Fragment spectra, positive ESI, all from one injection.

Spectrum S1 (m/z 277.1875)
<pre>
[81.0701] 62 C6H9+
[83.0858] 95 C6H11+
[93.0700] 78 C7H9+
[95.0856] 67 C7H11+
[107.0857] 62 C8H11+
[109.0649] 96 C7H9O+
[121.1013] 150
[123.0805] 162 C8H11O+
[124.1122] 221 C8H14N+
[126.0915] 104 C7H12NO+
[135.1167] 56 C10H15+
[152.1072] 999 C9H14NO+
[213.1640] 83
[231.1745] 196
</pre>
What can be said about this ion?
Tentative composition C14H26N2NaO2+. This ion alone may not settle the call. Confidence 0.56. tR 4.0 min.

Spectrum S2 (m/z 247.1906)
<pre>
[56.9653] 162
[57.0704] 463 C4H9+
[67.0546] 203 C5H7+
[71.0859] 753 C5H11+
[81.0701] 485 C6H9+
[85.1013] 428 C6H13+
[95.0856] 574 C7H11+
[109.1012] 286 C8H13+
[124.0870] 258
[155.1432] 477 C10H19O+ loss of C3H8O3
[181.0882] 183
[203.0829] 999
[215.0932] 152
[229.1796] 508 C13H25O3+ loss of H2O
</pre>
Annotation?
Composition C13H27O4+; not identified further. Confidence 1.00. tR 4.0 min.

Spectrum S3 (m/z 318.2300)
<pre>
[81.0701] 223 C6H9+
[95.0856] 249 C7H11+
[109.1013] 181 C8H13+
[121.1012] 119
[135.1169] 109 C10H15+
[139.0755] 126 C8H11O2+
[157.1013] 97 C12H13+
[201.1639] 341 C15H21+
[203.1067] 999
[204.1103] 247
[219.1747] 265 C15H23O+ loss of CH9NO4
[237.1851] 700 C15H25O2+ loss of CH7NO3
[265.1797] 214 C16H25O3+ loss of 2 H2O + NH3
[283.1898] 111 C16H27O4+ loss of H2O + NH3
</pre>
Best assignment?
Ion C16H32NO5+, likely [M+NH4]+ of C16H28O5; structure open. Confidence 0.95. tR 4.0 min.

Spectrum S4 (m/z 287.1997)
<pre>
[81.0701] 225 C6H9+
[85.0650] 437 C5H9O+
[95.0855] 283 C7H11+
[109.1013] 249 C8H13+
[145.1012] 219 C11H13+
[159.1170] 217 C12H15+
[171.0805] 208 C12H11O+
[201.1639] 212 C15H21+ loss of C4H6O2
[213.0913] 640
[227.1432] 309 C16H19O+ loss of C3H8O
[259.2055] 256 C18H27O+ loss of CO
[269.1533] 453
[269.1893] 239 C19H25O+ loss of H2O
[287.2002] 999 C19H27O2+ (precursor)
</pre>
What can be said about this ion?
Composition C19H27O2+; not identified further. Confidence 0.94. tR 4.0 min.

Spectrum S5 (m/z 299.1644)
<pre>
[69.0702] 18 C5H9+
[81.0701] 33 C6H9+
[93.0700] 19 C7H9+
[95.0856] 29 C7H11+
[107.0857] 23 C8H11+
[109.1014] 17 C8H13+
[121.1013] 19
[133.0650] 19 C9H9O+
[133.1014] 20 C10H13+
[159.0806] 137 C11H11O+
[185.0963] 117 C13H13O+
[235.1674] 41
[253.1955] 20
[299.1655] 999 C19H23O3+ (precursor)
</pre>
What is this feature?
Tentative composition C19H23O3+. Confidence 0.80. tR 4.0 min.

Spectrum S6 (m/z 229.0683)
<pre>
[67.0546] 71 C5H7+
[69.0703] 46
[81.0701] 97 C6H9+
[83.0857] 97
[95.0856] 173
[97.1012] 54
[109.1013] 133
[133.1012] 53
[175.1482] 106
[193.1224] 67
[193.1587] 44
[211.1328] 70
[212.0656] 999 C14H12S+•
[229.0683] 675 C14H13OS+ (precursor)
</pre>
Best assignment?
Tentative composition C14H13OS+. The call may need more than this one scan. Confidence 0.70. tR 4.1 min.
Chance of each structure for C14H12OS [M+H]+: 2,8-dimethyldibenzothiophene 5-oxide, Cc1ccc2c(c1)-c1cc(C)ccc1S2=O: 0.11; 2-methyl-9H-thioxanthene 10-oxide, Cc1ccc2c(c1)Cc1ccccc1S2=O: 0.03; other: 0.86

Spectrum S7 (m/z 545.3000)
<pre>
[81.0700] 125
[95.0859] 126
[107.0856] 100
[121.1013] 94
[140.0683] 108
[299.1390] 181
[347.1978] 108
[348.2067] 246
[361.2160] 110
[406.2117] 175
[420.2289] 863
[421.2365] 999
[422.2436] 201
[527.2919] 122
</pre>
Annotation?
Neutral losses: H2O to 527.2919. By mass alone: 107.0856 C8H11+, 95.0859 C7H11+, 81.0700 C6H9+. Formula candidates: C33H41N2O5+ (score 0.31, explains 96%). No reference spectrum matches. tR 4.1 min.

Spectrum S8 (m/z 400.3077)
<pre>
[81.0701] 191 C6H9+
[95.0856] 163 C7H11+
[98.0601] 223 C5H8NO+
[107.0855] 99 C8H11+
[109.1014] 130 C8H13+
[119.0856] 147 C9H11+
[121.1012] 98
[137.0961] 233 C9H13O+
[209.1360] 180
[222.1488] 111
[228.1960] 973 C13H26NO2+
[240.1962] 153 C14H26NO2+
[258.1699] 999 C13H24NO4+
[400.3051] 343 C22H42NO5+ (precursor)
</pre>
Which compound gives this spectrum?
Tentative composition C22H42NO5+. Confidence 0.70. tR 4.1 min.

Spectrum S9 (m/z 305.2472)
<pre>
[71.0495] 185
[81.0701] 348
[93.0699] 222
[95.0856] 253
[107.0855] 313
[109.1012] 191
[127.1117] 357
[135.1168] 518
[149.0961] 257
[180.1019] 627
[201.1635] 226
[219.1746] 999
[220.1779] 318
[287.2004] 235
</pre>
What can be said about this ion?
By mass alone: 135.1168 C10H15+, 109.1012 C8H13+, 107.0855 C8H11+, 95.0856 C7H11+, 93.0699 C7H9+, 81.0701 C6H9+, 71.0495 C4H7O+. No confident formula. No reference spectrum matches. tR 4.2 min.

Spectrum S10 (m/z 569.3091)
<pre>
[81.0702] 24 C6H9+
[95.0853] 29 C7H11+
[107.0857] 21 C8H11+
[121.1014] 23
[148.0733] 123 C7H11NNaO+
[255.1499] 25 C16H19N2O+
[267.1466] 267
[279.1462] 51
[400.2363] 395
[401.2393] 32
[444.2261] 213
[445.2320] 23
[525.3205] 37 C31H42N4NaO2+ loss of CO2
[569.3110] 999 C32H42N4NaO4+ (precursor)
</pre>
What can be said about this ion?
Ion C32H42N4NaO4+, likely [M+Na]+ of C32H42N4O4; structure open. Class: Tetrapyrroles and derivatives. This ion alone may not settle the call. Confidence 0.75. tR 4.2 min.

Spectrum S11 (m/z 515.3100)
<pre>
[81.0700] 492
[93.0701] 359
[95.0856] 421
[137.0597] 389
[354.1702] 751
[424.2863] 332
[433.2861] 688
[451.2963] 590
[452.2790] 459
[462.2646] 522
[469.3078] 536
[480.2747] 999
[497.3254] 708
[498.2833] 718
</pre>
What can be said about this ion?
Neutral losses: NH3 to 498.2833, H2O + NH3 to 480.2747, CH2O2 + H2O to 451.2963. Formula candidates: C29H43N2O6+ (score 0.65, explains 90%). Under C29H43N2O6+: fragments: 498.2833 C29H40NO6+, 480.2747 C29H38NO5+, 469.3078 C28H41N2O4+, 462.2646 C29H36NO4+, 452.2790 C28H38NO4+, 451.2963 C28H39N2O3+, 433.2861 C28H37N2O2+, 424.2863 C27H38NO3+, 354.1702 C21H24NO4+, 137.0597 C8H9O2+, 95.0856 C7H11+, 93.0701 C7H9+, 81.0700 C6H9+. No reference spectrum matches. tR 4.2 min.

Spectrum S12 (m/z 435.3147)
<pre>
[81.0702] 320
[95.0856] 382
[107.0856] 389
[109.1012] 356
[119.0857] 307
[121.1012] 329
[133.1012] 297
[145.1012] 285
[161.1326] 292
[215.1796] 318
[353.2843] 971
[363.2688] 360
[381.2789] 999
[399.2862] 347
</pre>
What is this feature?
By mass alone: 161.1326 C12H17+, 145.1012 C11H13+, 133.1012 C10H13+, 119.0857 C9H11+, 109.1012 C8H13+, 107.0856 C8H11+, 95.0856 C7H11+, 81.0702 C6H9+. No confident formula. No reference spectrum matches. tR 4.4 min.

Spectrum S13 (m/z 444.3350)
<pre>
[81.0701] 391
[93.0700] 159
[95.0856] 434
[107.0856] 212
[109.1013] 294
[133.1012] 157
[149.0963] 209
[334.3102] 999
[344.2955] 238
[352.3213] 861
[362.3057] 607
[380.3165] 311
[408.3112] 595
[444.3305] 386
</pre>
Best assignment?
By mass alone: 133.1012 C10H13+, 109.1013 C8H13+, 107.0856 C8H11+, 95.0856 C7H11+, 93.0700 C7H9+, 81.0701 C6H9+. No confident formula. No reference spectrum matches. tR 4.4 min.

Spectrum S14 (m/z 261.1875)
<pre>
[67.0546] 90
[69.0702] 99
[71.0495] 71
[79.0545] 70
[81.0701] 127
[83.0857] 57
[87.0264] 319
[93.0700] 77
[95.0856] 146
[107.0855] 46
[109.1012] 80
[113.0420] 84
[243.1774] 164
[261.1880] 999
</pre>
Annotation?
Neutral losses: H2O to 243.1774. Formula candidates: C14H29O2S+ (score 0.77, explains 96%). The first would be C14H28O2S as [M+H]+. Under C14H29O2S+: main product ions: 243.1774 C14H27OS+, 113.0420 C6H9S+, 109.1012 C8H13+, 107.0855 C8H11+, 95.0856 C7H11+, 93.0700 C7H9+, 87.0264 C4H7S+, 83.0857 C6H11+, 81.0701 C6H9+, 79.0545 C6H7+, 71.0495 C4H7O+, 69.0702 C5H9+, 67.0546 C5H7+. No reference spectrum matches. tR 4.4 min.

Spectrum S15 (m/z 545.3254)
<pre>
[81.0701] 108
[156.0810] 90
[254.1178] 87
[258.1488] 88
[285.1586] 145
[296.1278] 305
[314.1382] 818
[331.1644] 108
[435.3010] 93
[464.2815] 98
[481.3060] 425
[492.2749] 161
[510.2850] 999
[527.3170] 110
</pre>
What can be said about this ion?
Neutral losses: H2O to 527.3170. By mass alone: 156.0810 C11H10N+, 81.0701 C6H9+. Formula candidates: C30H45N2O7+ (score 0.32, explains 92%). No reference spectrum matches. tR 4.5 min.

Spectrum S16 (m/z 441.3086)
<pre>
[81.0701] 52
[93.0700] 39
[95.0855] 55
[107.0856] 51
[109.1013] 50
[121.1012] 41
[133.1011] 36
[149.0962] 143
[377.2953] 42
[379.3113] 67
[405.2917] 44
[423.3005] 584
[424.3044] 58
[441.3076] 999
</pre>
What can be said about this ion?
By mass alone: 133.1011 C10H13+, 109.1013 C8H13+, 107.0856 C8H11+, 95.0855 C7H11+, 93.0700 C7H9+, 81.0701 C6H9+. Formula candidates: C27H41N2O3+ (score 0.45, explains 95%); C20H46N2O6P+ (score 0.23, explains 90%). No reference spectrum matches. tR 4.6 min.

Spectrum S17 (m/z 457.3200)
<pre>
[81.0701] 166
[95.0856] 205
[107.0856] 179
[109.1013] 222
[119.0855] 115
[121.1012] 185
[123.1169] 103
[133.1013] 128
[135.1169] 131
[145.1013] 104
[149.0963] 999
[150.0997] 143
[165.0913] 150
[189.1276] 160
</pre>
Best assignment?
By mass alone: 145.1013 C11H13+, 135.1169 C10H15+, 133.1013 C10H13+, 123.1169 C9H15+, 119.0855 C9H11+, 109.1013 C8H13+, 107.0856 C8H11+, 95.0856 C7H11+, 81.0701 C6H9+. Formula candidates: C24H46N2O4P+ (score 0.10, explains 100%). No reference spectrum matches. tR 4.6 min.

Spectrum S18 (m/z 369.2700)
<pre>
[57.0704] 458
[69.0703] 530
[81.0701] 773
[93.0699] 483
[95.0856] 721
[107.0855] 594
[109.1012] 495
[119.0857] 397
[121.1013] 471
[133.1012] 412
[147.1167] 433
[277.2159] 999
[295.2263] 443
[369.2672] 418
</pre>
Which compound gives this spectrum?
By mass alone: 147.1167 C11H15+, 133.1012 C10H13+, 119.0857 C9H11+, 109.1012 C8H13+, 107.0855 C8H11+, 95.0856 C7H11+, 93.0699 C7H9+, 81.0701 C6H9+, 69.0703 C5H9+, 57.0704 C4H9+. No confident formula. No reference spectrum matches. tR 4.6 min.

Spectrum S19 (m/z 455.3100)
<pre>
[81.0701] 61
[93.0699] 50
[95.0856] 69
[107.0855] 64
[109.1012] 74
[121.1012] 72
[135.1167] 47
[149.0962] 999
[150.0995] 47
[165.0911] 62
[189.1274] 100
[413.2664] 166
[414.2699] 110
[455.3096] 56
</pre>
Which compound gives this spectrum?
By mass alone: 109.1012 C8H13+, 107.0855 C8H11+, 95.0856 C7H11+, 93.0699 C7H9+, 81.0701 C6H9+. Formula candidates: C24H43N2O6+ (score 0.18, explains 94%). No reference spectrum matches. tR 4.7 min.

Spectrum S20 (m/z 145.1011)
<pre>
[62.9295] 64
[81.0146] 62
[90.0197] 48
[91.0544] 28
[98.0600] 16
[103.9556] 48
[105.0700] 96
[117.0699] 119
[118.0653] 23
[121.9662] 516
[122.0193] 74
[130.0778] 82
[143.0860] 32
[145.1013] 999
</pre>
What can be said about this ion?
Tentative composition C11H13+. May be an in-source fragment. tR 4.7 min.

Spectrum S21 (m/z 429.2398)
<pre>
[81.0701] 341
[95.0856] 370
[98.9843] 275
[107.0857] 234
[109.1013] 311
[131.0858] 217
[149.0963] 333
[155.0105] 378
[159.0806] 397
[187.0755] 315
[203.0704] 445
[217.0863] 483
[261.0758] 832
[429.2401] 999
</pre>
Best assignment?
By mass alone: 131.0858 C10H11+, 109.1013 C8H13+, 107.0857 C8H11+, 95.0856 C7H11+, 81.0701 C6H9+. No confident formula. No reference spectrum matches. tR 4.7 min.

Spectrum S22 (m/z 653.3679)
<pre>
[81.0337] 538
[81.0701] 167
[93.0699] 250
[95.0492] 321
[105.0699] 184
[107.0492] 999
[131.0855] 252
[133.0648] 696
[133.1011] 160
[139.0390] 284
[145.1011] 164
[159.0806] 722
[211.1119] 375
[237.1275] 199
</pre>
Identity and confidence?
By mass alone: 145.1011 C11H13+, 133.1011 C10H13+, 131.0855 C10H11+, 105.0699 C8H9+, 93.0699 C7H9+, 81.0701 C6H9+. Formula candidates: C38H53O9+ (score 0.28, explains 100%). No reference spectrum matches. tR 4.8 min.

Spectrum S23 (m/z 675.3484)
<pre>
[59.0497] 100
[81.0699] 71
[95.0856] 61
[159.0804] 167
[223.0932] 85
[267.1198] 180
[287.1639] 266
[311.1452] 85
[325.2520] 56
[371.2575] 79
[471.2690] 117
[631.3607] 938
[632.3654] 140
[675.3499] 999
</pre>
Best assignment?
Neutral losses: CO2 to 631.3607. By mass alone: 95.0856 C7H11+, 81.0699 C6H9+, 59.0497 C3H7O+. No confident formula. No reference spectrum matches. tR 4.8 min.

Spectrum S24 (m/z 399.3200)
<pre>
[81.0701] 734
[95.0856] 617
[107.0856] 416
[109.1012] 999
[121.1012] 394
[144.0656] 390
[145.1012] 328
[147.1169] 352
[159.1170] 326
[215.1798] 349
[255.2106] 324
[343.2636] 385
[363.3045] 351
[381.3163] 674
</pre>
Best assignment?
By mass alone: 159.1170 C12H15+, 147.1169 C11H15+, 145.1012 C11H13+, 144.0656 C6H10NO3+, 109.1012 C8H13+, 107.0856 C8H11+, 95.0856 C7H11+, 81.0701 C6H9+. No confident formula. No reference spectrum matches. tR 4.8 min.

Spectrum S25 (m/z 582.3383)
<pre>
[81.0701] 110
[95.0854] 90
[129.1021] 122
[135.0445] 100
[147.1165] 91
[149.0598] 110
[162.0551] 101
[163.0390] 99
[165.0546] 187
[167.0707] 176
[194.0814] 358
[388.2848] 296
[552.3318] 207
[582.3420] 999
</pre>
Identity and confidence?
By mass alone: 147.1165 C11H15+, 95.0854 C7H11+, 81.0701 C6H9+. Formula candidates: C29H48N3O9+ (score 0.41, explains 96%). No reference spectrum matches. tR 4.9 min.

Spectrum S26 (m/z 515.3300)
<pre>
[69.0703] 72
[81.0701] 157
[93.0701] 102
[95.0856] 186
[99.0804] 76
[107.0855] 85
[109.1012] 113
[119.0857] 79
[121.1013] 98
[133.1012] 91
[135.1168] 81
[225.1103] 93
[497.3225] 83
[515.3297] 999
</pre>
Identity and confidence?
Formula candidates: C38H43O+ (score 0.63, explains 91%); C30H47N2O3S+ (score 0.27, explains 95%); C26H47N2O8+ (score 0.09, explains 95%). Under C38H43O+: assigned ions: 497.3225 C38H41+, 135.1168 C10H15+, 133.1012 C10H13+, 119.0857 C9H11+, 109.1012 C8H13+, 107.0855 C8H11+, 99.0804 C6H11O+, 95.0856 C7H11+, 93.0701 C7H9+, 81.0701 C6H9+, 69.0703 C5H9+. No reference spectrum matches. tR 4.9 min.

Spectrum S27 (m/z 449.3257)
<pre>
[67.0546] 196 C5H7+
[79.0545] 155 C6H7+
[81.0701] 242 C6H9+
[91.0543] 215 C7H7+
[93.0699] 226 C7H9+
[95.0856] 227 C7H11+
[105.0700] 178 C8H9+
[107.0856] 167 C8H11+
[116.0707] 321
[119.0856] 184 C9H11+
[132.0114] 999
[367.2997] 228 C26H39O+ loss of CH6O4
[385.3109] 165 C26H41O2+ loss of CH2O2 + H2O
[413.3058] 271 C27H41O3+ loss of 2 H2O
</pre>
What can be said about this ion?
Tentative composition C27H45O5+. Confidence 0.70. tR 4.9 min.

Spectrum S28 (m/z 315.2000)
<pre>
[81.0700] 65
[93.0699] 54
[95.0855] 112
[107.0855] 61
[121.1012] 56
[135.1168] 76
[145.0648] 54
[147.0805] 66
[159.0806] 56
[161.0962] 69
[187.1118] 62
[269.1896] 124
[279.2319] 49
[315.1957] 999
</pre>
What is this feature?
By mass alone: 135.1168 C10H15+, 107.0855 C8H11+, 95.0855 C7H11+, 93.0699 C7H9+, 81.0700 C6H9+. No confident formula. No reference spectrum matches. tR 4.9 min.

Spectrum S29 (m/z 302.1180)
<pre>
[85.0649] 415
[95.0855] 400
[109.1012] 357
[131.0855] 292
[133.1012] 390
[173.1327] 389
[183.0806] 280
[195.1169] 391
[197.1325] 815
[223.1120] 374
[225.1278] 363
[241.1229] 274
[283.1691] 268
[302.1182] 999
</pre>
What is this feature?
By mass alone: 133.1012 C10H13+, 131.0855 C10H11+, 109.1012 C8H13+, 95.0855 C7H11+. No confident formula. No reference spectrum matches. tR 5.0 min.

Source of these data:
Sample origin: Homo sapiens
MS platform: Q Exactive
Preparation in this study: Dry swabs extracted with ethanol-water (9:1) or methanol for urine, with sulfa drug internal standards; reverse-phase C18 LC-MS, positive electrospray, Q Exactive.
Clinical group: healthy
Extract: ethanol-water (9:1)
Material: feces
Method: C18 positive ESI, Q Exactive
Data set: Amerindians UrbanizationGradient
